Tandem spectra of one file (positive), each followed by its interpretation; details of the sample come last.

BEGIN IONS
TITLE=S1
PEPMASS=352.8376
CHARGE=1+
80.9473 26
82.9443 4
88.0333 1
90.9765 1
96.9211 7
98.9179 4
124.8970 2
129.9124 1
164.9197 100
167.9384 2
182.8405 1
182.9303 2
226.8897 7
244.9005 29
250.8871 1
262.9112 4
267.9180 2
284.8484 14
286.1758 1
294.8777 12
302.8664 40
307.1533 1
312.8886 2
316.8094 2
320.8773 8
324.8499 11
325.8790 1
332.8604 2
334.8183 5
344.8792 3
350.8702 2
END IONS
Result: Reads as inorganic or metal-containing ion. Confidence 0.65. Elutes at 0.6 min.

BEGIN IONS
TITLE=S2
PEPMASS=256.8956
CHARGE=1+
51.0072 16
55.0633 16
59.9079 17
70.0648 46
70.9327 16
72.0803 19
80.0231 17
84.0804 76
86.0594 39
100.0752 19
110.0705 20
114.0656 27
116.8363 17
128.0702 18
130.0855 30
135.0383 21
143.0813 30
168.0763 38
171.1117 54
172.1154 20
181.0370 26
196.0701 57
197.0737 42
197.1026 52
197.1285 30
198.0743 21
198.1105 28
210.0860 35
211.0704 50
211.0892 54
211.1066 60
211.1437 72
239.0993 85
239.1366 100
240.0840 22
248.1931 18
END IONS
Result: No annotation. Elutes at 0.6 min.

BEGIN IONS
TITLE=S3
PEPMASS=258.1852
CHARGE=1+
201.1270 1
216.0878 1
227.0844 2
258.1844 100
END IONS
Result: The ion is C17H24NO+. A better scan would help confirm this. Elutes at 4.5 min.

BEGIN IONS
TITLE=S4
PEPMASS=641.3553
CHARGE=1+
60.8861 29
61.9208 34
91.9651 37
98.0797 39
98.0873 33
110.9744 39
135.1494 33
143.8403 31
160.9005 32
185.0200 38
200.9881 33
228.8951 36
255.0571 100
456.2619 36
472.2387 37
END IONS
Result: The ion is C34H49N4O8+. This ion alone may not settle the call. Elutes at 5.2 min.

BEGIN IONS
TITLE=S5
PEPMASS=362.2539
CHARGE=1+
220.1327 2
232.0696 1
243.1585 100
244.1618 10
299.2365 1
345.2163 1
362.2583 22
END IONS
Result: Tentative composition C18H36NO6+. Confidence 0.74. Elutes at 5.5 min.
Assigned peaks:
  243.1585 C13H23O4+

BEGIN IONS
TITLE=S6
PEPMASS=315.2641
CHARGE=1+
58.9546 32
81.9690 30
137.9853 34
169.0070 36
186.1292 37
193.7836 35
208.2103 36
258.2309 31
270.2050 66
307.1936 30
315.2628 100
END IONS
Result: The ion is C17H35N2O3+. A better scan would help confirm this. Elutes at 5.6 min.

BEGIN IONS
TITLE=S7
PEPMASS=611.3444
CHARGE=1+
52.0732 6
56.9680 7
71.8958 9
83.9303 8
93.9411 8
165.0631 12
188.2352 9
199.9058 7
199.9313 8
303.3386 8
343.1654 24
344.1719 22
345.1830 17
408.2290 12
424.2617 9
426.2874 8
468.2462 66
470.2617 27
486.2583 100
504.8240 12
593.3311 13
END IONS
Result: Precursor loses H2O to 593.3311. Formula candidates: C33H47N4O7+ 0.29. Elutes at 5.8 min.

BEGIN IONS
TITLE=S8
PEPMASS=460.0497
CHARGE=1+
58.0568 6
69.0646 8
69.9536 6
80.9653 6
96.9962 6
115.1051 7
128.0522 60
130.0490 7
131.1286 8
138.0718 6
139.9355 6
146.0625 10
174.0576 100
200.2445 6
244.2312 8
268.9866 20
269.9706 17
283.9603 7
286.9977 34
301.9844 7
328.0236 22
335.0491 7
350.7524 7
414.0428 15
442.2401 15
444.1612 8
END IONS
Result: Likely formula C18H19Cl2N3O5S ([M+H]+, ion C18H20Cl2N3O5S+). Confidence 0.82. Elutes at 5.8 min.
Ranked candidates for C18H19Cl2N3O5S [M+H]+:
  CC1(C)SC(CNC(=O)c2c(-c3c(Cl)cccc3Cl)noc2CO)NC1C(=O)O (in silico), p=13%
  Cc1onc(-c2c(Cl)ccc(O)c2Cl)c1C(=O)NCC1NC(C(=O)O)C(C)(C)S1 (in silico), p=7%
  something else, p=80%
Assigned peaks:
  128.0522 C6H10NS+
  130.0490 C5H8NO3+
  146.0625 C6H12NOS+
  174.0576 C7H12NO2S+
  268.9866 C11H7Cl2N2O2+
  283.9603 C10H4Cl2N3O3+
  286.9977 C11H9Cl2N2O3+
  328.0236 C13H12Cl2N3O3+
  335.0491 C17H16ClO3S+
  414.0428 C17H18Cl2N3O3S+ loss of CH2O2

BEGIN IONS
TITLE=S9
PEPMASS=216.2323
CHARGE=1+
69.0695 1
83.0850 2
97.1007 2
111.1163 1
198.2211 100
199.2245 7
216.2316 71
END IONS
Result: A weak lead: SPB 13:0;O, C13H29NO, [M+H]+. Confidence 0.59. Elutes at 6.8 min.
Assigned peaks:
  198.2211 C13H28N+ loss of H2O
  216.2316 precursor

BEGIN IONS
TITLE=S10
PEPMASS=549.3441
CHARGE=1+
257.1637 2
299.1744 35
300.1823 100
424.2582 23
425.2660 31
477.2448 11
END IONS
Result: Formula candidates: C32H45N4O4+ 0.14. Elutes at 7.5 min.

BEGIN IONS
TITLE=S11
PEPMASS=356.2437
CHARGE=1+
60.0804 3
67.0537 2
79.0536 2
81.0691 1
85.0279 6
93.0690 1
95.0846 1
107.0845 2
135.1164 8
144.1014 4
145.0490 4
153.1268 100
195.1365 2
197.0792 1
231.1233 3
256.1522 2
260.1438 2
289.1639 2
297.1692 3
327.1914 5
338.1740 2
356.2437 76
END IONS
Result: Tentative composition C19H34NO5+. Confidence 0.82. Elutes at 7.6 min.
Assigned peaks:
  85.0279 C4H5O2+
  135.1164 C10H15+
  145.0490 C6H9O4+
  153.1268 C10H17O+
  356.2437 precursor

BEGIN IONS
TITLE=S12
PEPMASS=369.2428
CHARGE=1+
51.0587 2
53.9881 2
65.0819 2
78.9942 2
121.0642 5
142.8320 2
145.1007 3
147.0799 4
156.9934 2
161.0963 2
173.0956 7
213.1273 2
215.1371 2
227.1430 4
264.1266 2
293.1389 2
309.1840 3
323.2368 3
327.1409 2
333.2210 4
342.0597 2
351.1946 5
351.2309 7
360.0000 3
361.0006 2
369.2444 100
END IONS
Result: Precursor loses H2O to 351.2309, 2 H2O to 333.2210. Small ions: 145.1007 C11H13+, 121.0642 C8H9O+. Elutes at 7.8 min.

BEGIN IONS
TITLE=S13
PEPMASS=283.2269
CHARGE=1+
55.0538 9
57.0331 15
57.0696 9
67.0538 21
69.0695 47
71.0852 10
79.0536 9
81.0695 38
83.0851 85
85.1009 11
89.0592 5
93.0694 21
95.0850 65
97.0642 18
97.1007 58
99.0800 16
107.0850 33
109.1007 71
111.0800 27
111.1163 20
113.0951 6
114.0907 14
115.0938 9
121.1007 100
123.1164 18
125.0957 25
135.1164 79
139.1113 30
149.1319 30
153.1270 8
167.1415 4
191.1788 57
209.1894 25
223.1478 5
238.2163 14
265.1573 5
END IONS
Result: Small ions: 153.1270 C10H17O+, 149.1319 C11H17+, 139.1113 C9H15O+, 135.1164 C10H15+, 125.0957 C8H13O+, 123.1164 C9H15+, 121.1007 C9H13+, 113.0951 C7H13O+, 111.1163 C8H15+, 111.0800 C7H11O+, 109.1007 C8H13+, 107.0850 C8H11+, 99.0800 C6H11O+, 97.1007 C7H13+, 97.0642 C6H9O+, 95.0850 C7H11+, 93.0694 C7H9+, 85.1009 C6H13+, 83.0851 C6H11+, 81.0695 C6H9+, 79.0536 C6H7+, 71.0852 C5H11+, 69.0695 C5H9+, 67.0538 C5H7+, 57.0696 C4H9+, 57.0331 C3H5O+, 55.0538 C4H7+. Elutes at 7.9 min.

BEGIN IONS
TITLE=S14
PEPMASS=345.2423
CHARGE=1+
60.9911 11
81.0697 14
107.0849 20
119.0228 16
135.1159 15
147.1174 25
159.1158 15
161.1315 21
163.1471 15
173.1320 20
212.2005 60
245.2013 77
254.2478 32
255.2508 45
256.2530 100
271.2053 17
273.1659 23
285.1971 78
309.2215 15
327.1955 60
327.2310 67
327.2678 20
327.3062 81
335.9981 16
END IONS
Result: Precursor loses H2O to 327.2310. Small ions: 173.1320 C13H17+, 163.1471 C12H19+, 161.1315 C12H17+, 159.1158 C12H15+, 135.1159 C10H15+, 107.0849 C8H11+, 81.0697 C6H9+. Elutes at 8.1 min.

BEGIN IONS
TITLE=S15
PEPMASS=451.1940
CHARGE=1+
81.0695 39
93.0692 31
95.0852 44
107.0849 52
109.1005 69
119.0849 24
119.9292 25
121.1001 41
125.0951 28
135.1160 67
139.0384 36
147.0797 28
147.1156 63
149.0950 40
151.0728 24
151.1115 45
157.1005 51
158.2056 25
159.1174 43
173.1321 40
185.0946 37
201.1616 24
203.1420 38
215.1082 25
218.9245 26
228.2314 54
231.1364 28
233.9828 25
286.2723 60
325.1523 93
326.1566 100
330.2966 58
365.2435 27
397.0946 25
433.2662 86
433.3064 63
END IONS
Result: Tentative composition C21H32NaO9+. Confidence 0.57. Elutes at 8.2 min.
Assigned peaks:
  81.0695 C6H9+
  93.0692 C7H9+
  95.0852 C7H11+
  107.0849 C8H11+
  109.1005 C8H13+
  119.0849 C9H11+
  121.1001 C9H13+
  125.0951 C8H13O+
  135.1160 C10H15+
  139.0384 C7H7O3+
  147.0797 C10H11O+
  147.1156 C11H15+
  149.0950 C10H13O+
  151.0728 C7H12NaO2+
  151.1115 C10H15O+
  157.1005 C12H13+
  173.1321 C13H17+
  185.0946 C13H13O+
  203.1420 C14H19O+
  231.1364 C15H19O2+

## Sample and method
Source given for the study: environmental samples
MS platform: LTQ Orbitrap Elite
Study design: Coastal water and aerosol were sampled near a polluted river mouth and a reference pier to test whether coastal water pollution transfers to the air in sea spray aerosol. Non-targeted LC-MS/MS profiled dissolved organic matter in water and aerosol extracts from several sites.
Setting: river water (Tijuana River)
Latitude and longitude as deposited: 32.55 N, 117.08 W
Extract: PPL solid-phase extraction
Method: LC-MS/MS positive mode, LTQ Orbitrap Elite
Material: seawater or river water
Site: Tijuana River
Study: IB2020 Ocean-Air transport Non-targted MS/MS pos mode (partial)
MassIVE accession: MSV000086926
